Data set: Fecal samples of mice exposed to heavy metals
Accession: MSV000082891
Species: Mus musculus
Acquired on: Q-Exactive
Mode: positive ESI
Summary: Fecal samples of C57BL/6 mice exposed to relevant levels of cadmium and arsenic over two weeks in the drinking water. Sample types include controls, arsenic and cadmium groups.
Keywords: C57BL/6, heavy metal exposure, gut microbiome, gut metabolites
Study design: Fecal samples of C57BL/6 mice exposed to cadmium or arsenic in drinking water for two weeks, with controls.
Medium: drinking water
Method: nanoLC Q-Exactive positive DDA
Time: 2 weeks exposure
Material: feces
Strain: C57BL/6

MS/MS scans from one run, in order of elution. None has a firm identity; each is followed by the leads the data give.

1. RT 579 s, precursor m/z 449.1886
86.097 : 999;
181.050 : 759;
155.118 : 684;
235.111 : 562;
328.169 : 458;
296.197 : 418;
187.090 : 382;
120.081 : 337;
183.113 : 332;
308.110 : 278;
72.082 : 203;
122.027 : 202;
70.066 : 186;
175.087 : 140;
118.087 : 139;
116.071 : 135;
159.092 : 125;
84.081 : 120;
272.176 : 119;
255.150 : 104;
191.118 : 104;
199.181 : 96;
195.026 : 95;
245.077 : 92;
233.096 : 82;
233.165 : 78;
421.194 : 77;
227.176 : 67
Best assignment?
Fragments with one fitting formula: 120.081 C8H10N+, 118.087 C5H12NO2+, 86.097 C5H12N+, 72.082 C4H10N+, 70.066 C4H8N+. Possible markers: 120.081 (phenylalanine immonium), 86.097 (leucine or isoleucine immonium), 70.066 (proline immonium). No confident formula. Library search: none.

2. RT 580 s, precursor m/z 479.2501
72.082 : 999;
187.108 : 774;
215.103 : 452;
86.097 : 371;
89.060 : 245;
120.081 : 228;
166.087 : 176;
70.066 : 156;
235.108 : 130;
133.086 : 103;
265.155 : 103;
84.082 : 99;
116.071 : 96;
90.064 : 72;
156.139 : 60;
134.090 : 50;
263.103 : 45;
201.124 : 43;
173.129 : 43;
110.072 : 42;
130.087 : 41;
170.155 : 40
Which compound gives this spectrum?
Fragments with one fitting formula: 120.081 C8H10N+, 89.060 C4H9O2+, 86.097 C5H12N+, 72.082 C4H10N+, 70.066 C4H8N+. Possible markers: 120.081 (phenylalanine immonium), 89.060 (polyethylene glycol unit), 86.097 (leucine or isoleucine immonium). No confident formula. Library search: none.

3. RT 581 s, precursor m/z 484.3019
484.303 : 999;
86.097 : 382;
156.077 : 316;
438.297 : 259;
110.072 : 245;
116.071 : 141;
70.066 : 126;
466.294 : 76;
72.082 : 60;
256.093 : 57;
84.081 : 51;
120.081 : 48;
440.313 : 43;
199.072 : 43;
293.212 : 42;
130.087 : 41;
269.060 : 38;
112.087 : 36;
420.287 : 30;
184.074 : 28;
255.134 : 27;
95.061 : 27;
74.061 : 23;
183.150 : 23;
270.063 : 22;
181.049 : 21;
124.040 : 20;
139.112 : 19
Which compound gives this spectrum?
Losses from the precursor: H2O to 466.294, CO2 to 440.313, CH2O2 to 438.297. Peaks explained: 438.297 C23H40N3O5+, 156.077 C6H10N3O2+, 110.072 C5H8N3+, 86.097 C5H12N+. Tentative composition C24H42N3O7+. Estimated probability 0.54.

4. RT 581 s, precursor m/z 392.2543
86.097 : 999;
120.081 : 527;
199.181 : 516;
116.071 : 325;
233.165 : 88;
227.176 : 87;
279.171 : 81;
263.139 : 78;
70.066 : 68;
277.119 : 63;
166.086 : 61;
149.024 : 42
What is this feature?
Peaks explained: 233.165 C14H21N2O+, 227.176 C12H23N2O2+, 199.181 C11H23N2O+, 120.081 C8H10N+, 116.071 C5H10NO2+, 86.097 C5H12N+. Tentatively Leu-Phe-Ile, CCC(C)C(NC(=O)C(Cc1ccccc1)NC(=O)C(N)CC(C)C)C(=O)O or a related isomer (C21H33N3O4, [M+H]+). Estimated probability 0.52.
Possible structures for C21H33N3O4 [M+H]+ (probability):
- Ile-Phe-Ile, CCC(C)C(N)C(=O)NC(Cc1ccccc1)C(=O)NC(C(=O)O)C(C)CC (9%)
- Leu-Phe-Ile, CCC(C)C(NC(=O)C(Cc1ccccc1)NC(=O)C(N)CC(C)C)C(=O)O (7%)
- Leu-Phe-Leu, CC(C)CC(N)C(=O)NC(Cc1ccccc1)C(=O)NC(CC(C)C)C(=O)O (5%)
- Ile-Phe-Leu, CCC(C)C(N)C(=O)NC(Cc1ccccc1)C(=O)NC(CC(C)C)C(=O)O (3%)
- something else (76%)

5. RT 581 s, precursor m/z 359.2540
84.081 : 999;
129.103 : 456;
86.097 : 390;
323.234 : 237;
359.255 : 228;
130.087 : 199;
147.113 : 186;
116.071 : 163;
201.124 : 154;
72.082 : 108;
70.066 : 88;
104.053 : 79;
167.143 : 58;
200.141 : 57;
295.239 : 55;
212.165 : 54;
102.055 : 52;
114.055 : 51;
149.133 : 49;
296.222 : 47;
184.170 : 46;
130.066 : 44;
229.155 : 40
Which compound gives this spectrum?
Losses from the precursor: 2 H2O to 323.234. Peaks explained: 323.234 C18H31N2O3+, 147.113 C6H15N2O2+, 130.087 C6H12NO2+, 129.103 C6H13N2O+, 86.097 C5H12N+, 84.081 C5H10N+. Likely formula C18H34N2O5 ([M+H]+, ion C18H35N2O5+). Estimated probability 0.89.
Possible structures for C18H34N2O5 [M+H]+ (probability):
- NCCCCC(NC(=O)CCCCCCCCCCC(=O)O)C(=O)O (in silico) (13%)
- something else (87%)

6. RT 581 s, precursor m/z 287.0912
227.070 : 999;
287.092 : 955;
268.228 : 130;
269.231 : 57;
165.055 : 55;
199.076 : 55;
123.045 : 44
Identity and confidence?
Losses from the precursor: C2H4O2 to 227.070. Tentative composition C16H15O5+. This scan alone may not settle the call. Estimated probability 0.73.

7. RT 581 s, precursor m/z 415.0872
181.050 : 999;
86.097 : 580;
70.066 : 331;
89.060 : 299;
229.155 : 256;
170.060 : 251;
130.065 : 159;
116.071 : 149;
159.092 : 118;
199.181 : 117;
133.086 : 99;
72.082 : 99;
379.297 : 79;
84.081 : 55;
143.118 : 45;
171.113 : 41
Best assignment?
Fragments with one fitting formula: 130.065 C9H8N+, 116.071 C5H10NO2+, 89.060 C4H9O2+, 86.097 C5H12N+, 70.066 C4H8N+. Possible markers: 130.065 (indole methylene), 89.060 (polyethylene glycol unit), 86.097 (leucine or isoleucine immonium). No confident formula. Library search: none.

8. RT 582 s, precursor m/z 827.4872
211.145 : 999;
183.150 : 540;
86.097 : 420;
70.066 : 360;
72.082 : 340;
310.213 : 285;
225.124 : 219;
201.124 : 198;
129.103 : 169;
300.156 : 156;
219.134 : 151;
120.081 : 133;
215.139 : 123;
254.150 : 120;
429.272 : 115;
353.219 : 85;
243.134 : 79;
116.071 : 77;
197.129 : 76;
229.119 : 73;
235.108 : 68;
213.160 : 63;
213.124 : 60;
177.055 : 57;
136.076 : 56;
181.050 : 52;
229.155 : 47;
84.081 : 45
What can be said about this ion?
Likely formula C18H34N4O6 ([2M+Na]+, ion C36H68N8NaO12+). This ion alone may not settle the call. Estimated probability 0.72.

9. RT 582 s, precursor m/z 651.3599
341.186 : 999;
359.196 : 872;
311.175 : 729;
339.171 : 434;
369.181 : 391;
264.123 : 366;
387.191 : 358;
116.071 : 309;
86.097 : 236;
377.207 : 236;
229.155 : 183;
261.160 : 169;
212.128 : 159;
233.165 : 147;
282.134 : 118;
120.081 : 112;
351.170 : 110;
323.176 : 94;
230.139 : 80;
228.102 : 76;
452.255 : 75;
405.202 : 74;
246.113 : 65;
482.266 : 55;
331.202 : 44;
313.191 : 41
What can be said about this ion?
Fragment formulas: 341.186 C20H25N2O3+, 311.175 C19H23N2O2+. Tentative composition C32H51N4O10+. Estimated probability 0.64.

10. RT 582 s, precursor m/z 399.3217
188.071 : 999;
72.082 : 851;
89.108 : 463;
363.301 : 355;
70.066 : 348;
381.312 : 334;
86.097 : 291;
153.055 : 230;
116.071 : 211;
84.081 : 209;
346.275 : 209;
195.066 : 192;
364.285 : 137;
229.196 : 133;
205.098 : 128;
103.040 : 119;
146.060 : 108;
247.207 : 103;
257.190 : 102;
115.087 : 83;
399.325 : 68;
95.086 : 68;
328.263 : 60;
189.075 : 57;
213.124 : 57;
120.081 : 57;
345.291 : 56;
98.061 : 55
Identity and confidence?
Losses from the precursor: H2O to 381.312, H2O + NH3 to 364.285, 2 H2O to 363.301. Peaks explained: 363.301 C22H39N2O2+, 89.108 C4H13N2+, 72.082 C4H10N+. Likely formula C22H42N2O4 ([M+H]+, ion C22H43N2O4+). Estimated probability 0.94.

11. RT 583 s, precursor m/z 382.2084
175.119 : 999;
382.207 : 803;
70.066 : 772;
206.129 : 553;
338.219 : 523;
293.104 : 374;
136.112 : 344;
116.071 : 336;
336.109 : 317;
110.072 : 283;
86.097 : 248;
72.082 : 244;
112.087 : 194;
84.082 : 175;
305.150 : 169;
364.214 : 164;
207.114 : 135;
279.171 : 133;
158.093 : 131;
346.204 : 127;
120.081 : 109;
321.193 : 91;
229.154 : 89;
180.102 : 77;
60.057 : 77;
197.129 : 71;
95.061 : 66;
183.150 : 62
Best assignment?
Losses from the precursor: CO2 to 338.219. Fragments with one fitting formula: 136.112 C9H14N+, 116.071 C5H10NO2+, 110.072 C5H8N3+, 86.097 C5H12N+, 70.066 C4H8N+. Possible markers: 110.072 (histidine immonium), 86.097 (leucine or isoleucine immonium), 70.066 (proline immonium). No confident formula. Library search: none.

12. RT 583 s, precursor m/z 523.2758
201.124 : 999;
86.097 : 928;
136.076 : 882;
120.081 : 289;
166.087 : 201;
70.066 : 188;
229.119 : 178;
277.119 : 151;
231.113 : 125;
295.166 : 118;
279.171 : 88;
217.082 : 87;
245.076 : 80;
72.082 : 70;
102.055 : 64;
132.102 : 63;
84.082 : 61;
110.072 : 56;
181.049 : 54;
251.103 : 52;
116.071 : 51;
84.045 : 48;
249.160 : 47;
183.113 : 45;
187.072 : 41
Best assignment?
Fragments: 201.124 C9H17N2O3+, 136.076 C8H10NO+, 86.097 C5H12N+. Likely formula C25H38N4O8 ([M+H]+, ion C25H39N4O8+). Likely class: Polypeptides. Estimated probability 0.85.

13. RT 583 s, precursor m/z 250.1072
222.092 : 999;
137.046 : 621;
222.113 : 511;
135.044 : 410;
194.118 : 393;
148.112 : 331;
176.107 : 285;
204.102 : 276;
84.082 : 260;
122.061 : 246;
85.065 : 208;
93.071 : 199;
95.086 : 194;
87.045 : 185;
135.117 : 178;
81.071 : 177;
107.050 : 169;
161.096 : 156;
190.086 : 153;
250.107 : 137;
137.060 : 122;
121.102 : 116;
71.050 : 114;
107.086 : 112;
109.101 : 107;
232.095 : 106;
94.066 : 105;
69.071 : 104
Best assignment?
Losses from the precursor: CO to 222.113, CH2O2 to 204.102, C2H4O2 to 190.086, C2H2O3 to 176.107. Peaks explained: 222.113 C12H16NO3+, 194.118 C11H16NO2+, 135.044 C8H7O2+. Tentative composition C13H16NO4+. Estimated probability 0.82.

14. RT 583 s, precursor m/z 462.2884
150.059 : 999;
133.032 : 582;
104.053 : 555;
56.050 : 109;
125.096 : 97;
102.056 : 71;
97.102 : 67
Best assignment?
Peaks explained: 150.059 C5H12NO2S+, 133.032 C5H9O2S+. Tentative composition C23H44NO6S+. Estimated probability 0.72.

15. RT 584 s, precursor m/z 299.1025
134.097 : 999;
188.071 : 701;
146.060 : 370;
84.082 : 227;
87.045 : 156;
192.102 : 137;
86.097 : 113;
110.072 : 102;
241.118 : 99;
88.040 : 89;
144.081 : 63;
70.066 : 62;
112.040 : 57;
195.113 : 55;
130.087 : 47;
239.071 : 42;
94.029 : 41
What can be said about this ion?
The ion is C16H15N2O4+. This scan alone may not settle the call.

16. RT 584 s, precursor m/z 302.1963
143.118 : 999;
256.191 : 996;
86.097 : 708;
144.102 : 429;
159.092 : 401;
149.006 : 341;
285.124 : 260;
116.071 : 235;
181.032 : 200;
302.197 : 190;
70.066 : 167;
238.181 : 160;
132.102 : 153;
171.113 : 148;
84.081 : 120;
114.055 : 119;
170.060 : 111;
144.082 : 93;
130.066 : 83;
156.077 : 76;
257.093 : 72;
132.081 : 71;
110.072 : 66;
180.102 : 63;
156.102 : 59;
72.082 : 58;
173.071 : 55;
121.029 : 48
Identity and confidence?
Losses from the precursor: CH2O2 to 256.191, CH2O2 + H2O to 238.181. Assigned ions: 256.191 C14H26NO3+, 144.102 C7H14NO2+, 86.097 C5H12N+. Likely formula C15H27NO5 ([M+H]+, ion C15H28NO5+). Estimated probability 0.77.

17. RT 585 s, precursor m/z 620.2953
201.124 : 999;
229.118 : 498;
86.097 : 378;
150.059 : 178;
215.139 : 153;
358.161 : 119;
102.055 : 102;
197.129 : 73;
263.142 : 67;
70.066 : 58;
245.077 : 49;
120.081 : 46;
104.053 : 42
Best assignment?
Fragments with one fitting formula: 102.055 C4H8NO2+, 86.097 C5H12N+, 70.066 C4H8N+. Possible markers: 86.097 (leucine or isoleucine immonium). No confident formula. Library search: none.

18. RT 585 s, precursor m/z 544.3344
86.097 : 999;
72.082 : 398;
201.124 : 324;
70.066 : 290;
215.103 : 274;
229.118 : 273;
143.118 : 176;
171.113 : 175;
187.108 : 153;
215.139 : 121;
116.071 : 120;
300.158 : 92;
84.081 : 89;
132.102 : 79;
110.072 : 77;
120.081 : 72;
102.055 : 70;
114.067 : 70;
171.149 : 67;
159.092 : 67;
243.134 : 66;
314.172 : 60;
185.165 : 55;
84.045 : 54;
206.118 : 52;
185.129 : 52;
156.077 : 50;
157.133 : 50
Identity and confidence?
Fragment formulas: 201.124 C9H17N2O3+, 86.097 C5H12N+, 72.082 C4H10N+, 70.066 C4H8N+. Tentative composition C25H46N5O8+. Estimated probability 0.69.

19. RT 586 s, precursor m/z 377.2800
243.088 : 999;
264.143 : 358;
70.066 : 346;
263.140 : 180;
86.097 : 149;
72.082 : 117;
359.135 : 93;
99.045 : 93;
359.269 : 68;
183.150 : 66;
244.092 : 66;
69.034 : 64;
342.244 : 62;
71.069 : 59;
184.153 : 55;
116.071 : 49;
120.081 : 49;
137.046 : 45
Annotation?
Peaks explained: 263.140 C14H19N2O3+, 86.097 C5H12N+, 70.066 C4H8N+. Tentative composition C22H37N2O3+.
